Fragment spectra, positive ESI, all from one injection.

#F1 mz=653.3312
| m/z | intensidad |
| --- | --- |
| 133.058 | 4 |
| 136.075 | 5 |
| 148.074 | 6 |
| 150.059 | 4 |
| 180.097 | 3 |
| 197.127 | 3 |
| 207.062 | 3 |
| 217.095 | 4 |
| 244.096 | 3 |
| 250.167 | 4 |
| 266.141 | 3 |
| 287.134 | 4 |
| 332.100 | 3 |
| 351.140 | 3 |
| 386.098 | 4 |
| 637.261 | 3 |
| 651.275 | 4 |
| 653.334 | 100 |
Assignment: Tentative composition C28H54NaO15+. Another ion of the same compound would help confirm this. RT = 243 s

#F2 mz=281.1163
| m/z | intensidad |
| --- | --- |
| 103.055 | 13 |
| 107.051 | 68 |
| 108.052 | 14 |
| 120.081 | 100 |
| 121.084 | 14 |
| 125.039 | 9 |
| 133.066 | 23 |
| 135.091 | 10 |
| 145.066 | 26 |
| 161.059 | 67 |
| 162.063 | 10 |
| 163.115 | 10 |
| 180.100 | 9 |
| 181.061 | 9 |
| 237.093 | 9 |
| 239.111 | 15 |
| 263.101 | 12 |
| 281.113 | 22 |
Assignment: Small ions: 120.081 C8H10N+, 103.055 C8H7+. Often a marker: 120.081 (phenylalanine immonium); isomers are possible. RT = 268 s

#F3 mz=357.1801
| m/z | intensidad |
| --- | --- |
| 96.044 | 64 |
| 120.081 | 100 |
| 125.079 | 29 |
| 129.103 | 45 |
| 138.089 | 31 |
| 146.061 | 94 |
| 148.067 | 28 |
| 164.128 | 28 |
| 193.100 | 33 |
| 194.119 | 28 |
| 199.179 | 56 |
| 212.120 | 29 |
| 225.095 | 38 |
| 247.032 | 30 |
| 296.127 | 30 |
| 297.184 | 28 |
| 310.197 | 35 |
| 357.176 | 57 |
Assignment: Small ions: 164.128 C7H18NO3+, 129.103 C6H13N2O+, 120.081 C8H10N+. Often a marker: 120.081 (phenylalanine immonium); isomers are possible. RT = 239 s

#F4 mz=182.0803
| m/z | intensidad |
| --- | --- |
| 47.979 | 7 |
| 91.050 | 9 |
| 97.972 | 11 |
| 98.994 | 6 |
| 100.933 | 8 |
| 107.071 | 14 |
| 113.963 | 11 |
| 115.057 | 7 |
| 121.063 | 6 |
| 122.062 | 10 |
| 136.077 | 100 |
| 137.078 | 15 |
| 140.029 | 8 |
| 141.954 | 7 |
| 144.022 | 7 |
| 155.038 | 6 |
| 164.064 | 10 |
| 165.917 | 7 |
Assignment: The ion is C9H12NO3+. RT = 254 s

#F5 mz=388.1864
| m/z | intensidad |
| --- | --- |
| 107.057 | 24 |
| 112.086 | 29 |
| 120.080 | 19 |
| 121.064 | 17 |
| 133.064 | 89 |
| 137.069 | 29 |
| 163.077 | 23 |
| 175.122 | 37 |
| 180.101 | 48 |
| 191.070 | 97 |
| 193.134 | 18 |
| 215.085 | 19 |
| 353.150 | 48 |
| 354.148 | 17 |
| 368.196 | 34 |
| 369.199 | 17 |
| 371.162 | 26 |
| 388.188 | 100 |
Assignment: Tentative composition C20H26N3O5+. RT = 272 s.
Peak assignments: 388.188 C20H26N3O5+ (precursor) | 371.162 C20H23N2O5+ loss of NH3 | 353.150 C20H21N2O4+ loss of H2O + NH3 | 215.085 C17H11+ | 193.134 C11H17N2O+ | 191.070 C11H11O3+ | 180.101 C10H14NO2+ | 175.122 C11H15N2+ | 133.064 C9H9O+ | 121.064 C8H9O+ | 120.080 C8H10N+ | 112.086 C5H10N3+

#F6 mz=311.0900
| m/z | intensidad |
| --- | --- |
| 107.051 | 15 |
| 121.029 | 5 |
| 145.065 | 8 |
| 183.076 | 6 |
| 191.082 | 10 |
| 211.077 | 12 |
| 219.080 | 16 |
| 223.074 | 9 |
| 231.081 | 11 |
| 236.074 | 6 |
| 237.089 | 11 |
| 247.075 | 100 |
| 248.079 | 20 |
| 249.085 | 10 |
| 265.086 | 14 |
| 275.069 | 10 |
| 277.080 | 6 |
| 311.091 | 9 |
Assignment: Ion C18H15O5+, likely [M+H]+ of C18H14O5; structure open. RT = 266 s.
Peak assignments: 311.091 C18H15O5+ (precursor) | 275.069 C18H11O3+ loss of 2 H2O | 265.086 C17H13O3+ loss of CH2O2 | 247.075 C17H11O2+ loss of CH2O2 + H2O | 237.089 C16H13O2+ loss of C2H2O3 | 231.081 C17H11O+ loss of CH4O4 | 223.074 C15H11O2+ loss of C3H4O3 | 219.080 C16H11O+ loss of C2H4O4 | 145.065 C10H9O+ | 121.029 C7H5O2+

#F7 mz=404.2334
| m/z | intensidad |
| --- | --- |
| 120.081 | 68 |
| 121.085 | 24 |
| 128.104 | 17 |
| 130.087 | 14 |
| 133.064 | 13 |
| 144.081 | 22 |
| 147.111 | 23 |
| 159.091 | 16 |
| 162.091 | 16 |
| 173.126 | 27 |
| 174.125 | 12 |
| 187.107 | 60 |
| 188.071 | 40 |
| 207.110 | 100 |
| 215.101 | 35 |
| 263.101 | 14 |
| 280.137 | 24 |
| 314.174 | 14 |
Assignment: Small ions: 159.091 C10H11N2+, 144.081 C10H10N+, 130.087 C6H12NO2+, 120.081 C8H10N+. Often a marker: 159.091 (tryptophan immonium), 120.081 (phenylalanine immonium); isomers are possible. RT = 240 s

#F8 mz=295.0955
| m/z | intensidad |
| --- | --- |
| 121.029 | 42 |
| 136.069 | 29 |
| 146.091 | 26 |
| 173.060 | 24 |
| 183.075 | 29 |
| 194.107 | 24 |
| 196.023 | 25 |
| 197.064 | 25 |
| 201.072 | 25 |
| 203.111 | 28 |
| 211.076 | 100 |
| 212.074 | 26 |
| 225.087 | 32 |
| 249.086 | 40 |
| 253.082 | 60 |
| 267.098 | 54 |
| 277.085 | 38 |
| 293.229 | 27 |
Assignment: Ion C18H15O4+, likely [M+H]+ of C18H14O4; structure open. Much of the strong signal is not assigned to this ion. RT = 264 s

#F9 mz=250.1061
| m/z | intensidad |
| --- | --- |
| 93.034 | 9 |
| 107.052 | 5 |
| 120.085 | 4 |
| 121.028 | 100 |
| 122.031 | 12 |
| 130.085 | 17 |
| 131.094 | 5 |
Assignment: Tentative composition C13H16NO4+. RT = 244 s.
Peak assignments: 121.028 C7H5O2+ | 93.034 C6H5O+

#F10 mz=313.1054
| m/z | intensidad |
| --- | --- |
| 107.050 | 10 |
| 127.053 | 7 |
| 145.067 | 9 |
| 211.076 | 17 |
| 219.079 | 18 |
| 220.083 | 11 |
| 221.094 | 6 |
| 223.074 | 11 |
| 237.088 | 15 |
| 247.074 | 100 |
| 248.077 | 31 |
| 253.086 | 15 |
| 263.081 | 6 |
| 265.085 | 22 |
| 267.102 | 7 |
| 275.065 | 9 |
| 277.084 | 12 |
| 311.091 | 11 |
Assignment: Ion C18H17O5+, likely [M+H]+ of C18H16O5; structure open. RT = 265 s.
Peak assignments: 277.084 C18H13O3+ loss of 2 H2O | 267.102 C17H15O3+ loss of CH2O2 | 265.085 C17H13O3+ loss of CH4O2 | 253.086 C16H13O3+ loss of C2H4O2 | 247.074 C17H11O2+ loss of CH6O3 | 223.074 C15H11O2+ loss of C3H6O3 | 219.079 C16H11O+ loss of C2H6O4 | 211.076 C14H11O2+ | 127.053 C10H7+ | 107.050 C7H7O+

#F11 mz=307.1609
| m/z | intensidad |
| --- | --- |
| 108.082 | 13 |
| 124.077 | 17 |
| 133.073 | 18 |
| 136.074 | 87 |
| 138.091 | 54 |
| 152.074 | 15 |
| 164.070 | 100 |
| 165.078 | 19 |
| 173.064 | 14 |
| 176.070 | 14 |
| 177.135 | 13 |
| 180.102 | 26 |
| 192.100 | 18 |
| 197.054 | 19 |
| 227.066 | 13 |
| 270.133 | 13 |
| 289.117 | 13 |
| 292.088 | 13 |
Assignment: Tentative formulas, best first: C11H23N4O6+ (score 0.17, explains 72%). RT = 243 s

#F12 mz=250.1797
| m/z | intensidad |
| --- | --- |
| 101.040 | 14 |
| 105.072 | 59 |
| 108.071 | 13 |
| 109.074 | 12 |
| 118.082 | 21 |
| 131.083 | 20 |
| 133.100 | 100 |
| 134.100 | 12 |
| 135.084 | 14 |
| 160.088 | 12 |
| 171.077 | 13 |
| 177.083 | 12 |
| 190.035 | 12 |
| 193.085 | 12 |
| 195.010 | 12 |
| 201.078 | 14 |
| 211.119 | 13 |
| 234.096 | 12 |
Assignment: Ion C15H24NO2+, likely [M+H]+ of C15H23NO2; structure open. Much of the strong signal is not assigned to this ion. RT = 272 s

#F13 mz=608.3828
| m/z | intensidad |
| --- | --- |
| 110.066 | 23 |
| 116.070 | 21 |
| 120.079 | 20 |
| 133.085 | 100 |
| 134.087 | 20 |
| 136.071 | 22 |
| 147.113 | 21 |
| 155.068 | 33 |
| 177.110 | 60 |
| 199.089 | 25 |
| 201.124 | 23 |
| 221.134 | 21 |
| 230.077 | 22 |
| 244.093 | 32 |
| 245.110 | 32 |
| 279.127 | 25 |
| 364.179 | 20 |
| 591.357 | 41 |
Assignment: Tentative composition C26H58NO14+. This scan alone may not settle the call. RT = 245 s

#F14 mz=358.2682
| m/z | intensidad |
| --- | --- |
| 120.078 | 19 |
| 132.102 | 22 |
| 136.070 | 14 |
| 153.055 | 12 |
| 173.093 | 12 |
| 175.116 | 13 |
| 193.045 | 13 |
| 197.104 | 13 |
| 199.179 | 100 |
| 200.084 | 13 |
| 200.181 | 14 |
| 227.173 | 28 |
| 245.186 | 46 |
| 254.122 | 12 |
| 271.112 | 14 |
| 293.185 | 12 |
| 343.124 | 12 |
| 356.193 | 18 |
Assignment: The ion is C18H36N3O4+. This scan alone may not settle the call. RT = 248 s.
Peak assignments: 245.186 C12H25N2O3+ | 199.179 C11H23N2O+ | 197.104 C10H15NO3+• | 173.093 C7H13N2O3+ | 153.055 C8H9O3+ | 136.070 C3H10N3O3+ | 132.102 C6H14NO2+
Structure candidates for C18H35N3O4 [M+H]+, most likely first: Leu-leu-leu, CC(C)CC(N)C(=O)NC(CC(C)C)C(=O)NC(CC(C)C)C(=O)O 0.28 | Ile-Ile-Ile, CCC(C)C(N)C(=O)NC(C(=O)NC(C(=O)O)C(C)CC)C(C)CC 0.13 | Leu-Ile-Ile, CCC(C)C(NC(=O)C(NC(=O)C(N)CC(C)C)C(C)CC)C(=O)O 0.09 | Leu-Leu-Ile, CCC(C)C(NC(=O)C(CC(C)C)NC(=O)C(N)CC(C)C)C(=O)O 0.05 | Ile-Ile-Leu, CCC(C)C(N)C(=O)NC(C(=O)NC(CC(C)C)C(=O)O)C(C)CC 0.03 | none of these 0.42

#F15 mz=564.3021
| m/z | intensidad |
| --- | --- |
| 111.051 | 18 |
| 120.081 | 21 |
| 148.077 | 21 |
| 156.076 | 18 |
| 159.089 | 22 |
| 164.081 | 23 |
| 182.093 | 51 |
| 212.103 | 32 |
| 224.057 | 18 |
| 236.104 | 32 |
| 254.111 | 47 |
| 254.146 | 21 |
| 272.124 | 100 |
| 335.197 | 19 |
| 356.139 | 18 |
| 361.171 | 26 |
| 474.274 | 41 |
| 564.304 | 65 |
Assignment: Small ions: 120.081 C8H10N+. Often a marker: 120.081 (phenylalanine immonium); isomers are possible. RT = 271 s

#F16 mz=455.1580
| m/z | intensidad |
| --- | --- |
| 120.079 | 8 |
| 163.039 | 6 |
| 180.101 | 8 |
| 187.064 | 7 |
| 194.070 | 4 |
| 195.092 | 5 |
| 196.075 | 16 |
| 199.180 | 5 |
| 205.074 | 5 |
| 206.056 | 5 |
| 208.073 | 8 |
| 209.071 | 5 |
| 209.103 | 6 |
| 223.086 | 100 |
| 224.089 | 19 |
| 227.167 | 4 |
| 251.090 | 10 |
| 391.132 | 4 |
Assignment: Tentative composition C22H24ClN6O3+. RT = 267 s.
Peak assignments: 208.073 C8H15ClNO3+ | 205.074 C8H14ClN2O2+ | 196.075 C13H10NO+ | 194.070 C12H8N3+ | 187.064 C8H12ClN2O+
Structure candidates for C22H23ClN6O3 [M+H]+, most likely first: CC(O)CCc1nc(Cl)c(CO)n1Cc1ccc(-c2ccccc2-c2nn[nH]n2)c(O)c1 (in silico) 0.05 | CCCC(O)c1nc(Cl)c(CO)n1Cc1ccc(-c2cc(O)ccc2-c2nn[nH]n2)cc1 (in silico) 0.03 | CC(O)CCc1nc(Cl)c(CO)n1Cc1ccc(-c2ccccc2-c2nn[nH]n2)cc1O (in silico) 0.03 | none of these 0.89

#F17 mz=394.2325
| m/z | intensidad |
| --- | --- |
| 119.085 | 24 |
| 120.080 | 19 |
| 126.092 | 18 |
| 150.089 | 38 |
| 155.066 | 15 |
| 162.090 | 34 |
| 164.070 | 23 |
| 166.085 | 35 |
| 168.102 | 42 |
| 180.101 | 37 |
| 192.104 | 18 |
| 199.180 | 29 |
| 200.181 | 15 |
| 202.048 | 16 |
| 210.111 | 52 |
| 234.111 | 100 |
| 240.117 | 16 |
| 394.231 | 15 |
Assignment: Tentative composition C20H32N3O5+. RT = 261 s.
Peak assignments: 394.231 C20H32N3O5+ (precursor) | 234.111 C13H16NO3+ | 210.111 C11H16NO3+ | 202.048 C11H8NO3+ | 199.180 C11H23N2O+ | 180.101 C10H14NO2+ | 168.102 C9H14NO2+ | 164.070 C9H10NO2+ | 162.090 C10H12NO+ | 155.066 C3H11N2O5+ | 120.080 C8H10N+ | 119.085 C9H11+

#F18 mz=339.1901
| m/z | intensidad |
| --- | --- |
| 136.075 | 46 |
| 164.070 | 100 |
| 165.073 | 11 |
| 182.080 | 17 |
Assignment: Tentative composition C17H27N2O5+. Another ion of the same compound would help confirm this. RT = 272 s.
Peak assignments: 182.080 C9H12NO3+ | 164.070 C9H10NO2+ | 136.075 C8H10NO+

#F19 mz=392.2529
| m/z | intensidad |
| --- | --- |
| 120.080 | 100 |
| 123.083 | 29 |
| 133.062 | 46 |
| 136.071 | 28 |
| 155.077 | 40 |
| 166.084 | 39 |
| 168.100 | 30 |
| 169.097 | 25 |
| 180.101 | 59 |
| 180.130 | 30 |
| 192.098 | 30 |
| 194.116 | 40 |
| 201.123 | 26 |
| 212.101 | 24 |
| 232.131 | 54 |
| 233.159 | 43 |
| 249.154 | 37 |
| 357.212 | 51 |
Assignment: Tentative composition C21H34N3O4+. This scan alone may not settle the call. Much of the strong signal is not assigned to this ion. RT = 268 s

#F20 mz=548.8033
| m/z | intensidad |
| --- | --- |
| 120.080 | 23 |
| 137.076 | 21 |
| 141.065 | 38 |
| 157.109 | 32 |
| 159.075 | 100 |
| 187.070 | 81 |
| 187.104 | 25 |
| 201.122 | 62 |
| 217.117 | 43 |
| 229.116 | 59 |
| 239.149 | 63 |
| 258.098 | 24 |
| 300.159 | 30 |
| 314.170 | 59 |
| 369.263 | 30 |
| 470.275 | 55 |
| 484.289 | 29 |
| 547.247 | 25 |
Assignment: Small ions: 141.065 C6H9N2O2+. RT = 241 s

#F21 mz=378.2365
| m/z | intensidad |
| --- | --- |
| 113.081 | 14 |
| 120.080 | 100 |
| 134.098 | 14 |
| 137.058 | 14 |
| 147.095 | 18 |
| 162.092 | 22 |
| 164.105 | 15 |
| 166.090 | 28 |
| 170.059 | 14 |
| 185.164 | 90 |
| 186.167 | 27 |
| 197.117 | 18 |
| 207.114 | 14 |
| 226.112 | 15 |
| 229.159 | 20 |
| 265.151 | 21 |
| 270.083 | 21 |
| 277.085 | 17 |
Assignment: Ion C20H32N3O4+, likely [M+H]+ of C20H31N3O4; structure open. RT = 243 s.
Peak assignments: 229.159 C16H21O+ | 197.117 C11H17O3+ | 185.164 C10H21N2O+ | 170.059 C11H8NO+ | 162.092 C10H12NO+ | 137.058 C6H7N3O+• | 120.080 C8H10N+
Structure candidates for C20H31N3O4 [M+H]+, most likely first: Val-Leu-Phe, CC(C)CC(NC(=O)C(N)C(C)C)C(=O)NC(Cc1ccccc1)C(=O)O 0.15 | Val-Ile-Phe, CCC(C)C(NC(=O)C(N)C(C)C)C(=O)NC(Cc1ccccc1)C(=O)O 0.11 | Ile-Val-Phe, CCC(C)C(N)C(=O)NC(C(=O)NC(Cc1ccccc1)C(=O)O)C(C)C 0.09 | none of these 0.65

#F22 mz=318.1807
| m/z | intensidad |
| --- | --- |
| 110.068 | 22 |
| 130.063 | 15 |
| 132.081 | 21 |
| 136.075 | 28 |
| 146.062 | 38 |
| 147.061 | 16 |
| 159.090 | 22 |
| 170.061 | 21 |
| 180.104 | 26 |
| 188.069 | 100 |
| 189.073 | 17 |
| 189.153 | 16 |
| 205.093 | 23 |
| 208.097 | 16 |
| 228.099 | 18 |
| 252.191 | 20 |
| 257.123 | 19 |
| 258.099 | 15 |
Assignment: Ion C17H24N3O3+, likely [M+H]+ of C17H23N3O3; structure open. RT = 253 s

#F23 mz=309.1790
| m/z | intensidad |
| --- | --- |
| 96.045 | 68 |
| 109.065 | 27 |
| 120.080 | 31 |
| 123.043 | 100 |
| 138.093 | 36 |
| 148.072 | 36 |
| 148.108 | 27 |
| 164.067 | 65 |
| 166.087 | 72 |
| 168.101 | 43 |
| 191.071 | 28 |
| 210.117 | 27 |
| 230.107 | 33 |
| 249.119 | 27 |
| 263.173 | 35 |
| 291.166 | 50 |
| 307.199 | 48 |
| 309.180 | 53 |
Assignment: Tentative composition C16H25N2O4+. This scan alone may not settle the call. RT = 253 s

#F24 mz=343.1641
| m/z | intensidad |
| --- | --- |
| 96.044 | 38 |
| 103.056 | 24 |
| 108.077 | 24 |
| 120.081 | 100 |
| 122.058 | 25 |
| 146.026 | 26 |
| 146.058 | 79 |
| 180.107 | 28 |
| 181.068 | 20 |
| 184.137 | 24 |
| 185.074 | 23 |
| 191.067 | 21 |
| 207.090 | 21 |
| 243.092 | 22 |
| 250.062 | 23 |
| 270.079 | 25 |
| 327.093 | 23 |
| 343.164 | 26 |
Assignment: Tentative composition C19H23N2O4+. Much of the strong signal is not assigned to this ion. RT = 271 s

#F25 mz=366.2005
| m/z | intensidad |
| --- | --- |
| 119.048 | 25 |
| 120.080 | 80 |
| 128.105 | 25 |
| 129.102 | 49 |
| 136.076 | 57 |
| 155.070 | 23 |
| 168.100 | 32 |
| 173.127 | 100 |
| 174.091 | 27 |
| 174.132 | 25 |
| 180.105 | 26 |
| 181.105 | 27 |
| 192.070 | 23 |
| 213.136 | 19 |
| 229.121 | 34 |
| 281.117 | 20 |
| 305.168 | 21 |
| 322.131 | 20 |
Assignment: Ion C18H28N3O5+, likely [M+H]+ of C18H27N3O5; structure open. This scan alone may not settle the call. RT = 240 s.
Peak assignments: 229.121 C15H17O2+ | 174.091 C11H12NO+ | 155.070 C8H11O3+ | 136.076 C8H10NO+ | 129.102 C6H13N2O+ | 120.080 C8H10N+ | 119.048 C8H7O+
Structure candidates for C18H27N3O5 [M+H]+, most likely first: Ser-Phe-Leu, CC(C)CC(NC(=O)C(Cc1ccccc1)NC(=O)C(N)CO)C(=O)O 0.16 | Ser-Phe-Ile, CCC(C)C(NC(=O)C(Cc1ccccc1)NC(=O)C(N)CO)C(=O)O 0.11 | none of these 0.73

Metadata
Listed for the study as a whole: Homo sapiens, Rattus norvegicus
MS platform: maXis
Preparation in this study: Stool extracts, C18 reversed-phase UHPLC, Bruker maXis Impact QTOF, positive polarity LC-MS/MS.
Method: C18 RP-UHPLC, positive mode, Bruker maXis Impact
Material: stool
Dataset: Global Stool Dataset - C18-LC-MS/MS Positive polarity
MassIVE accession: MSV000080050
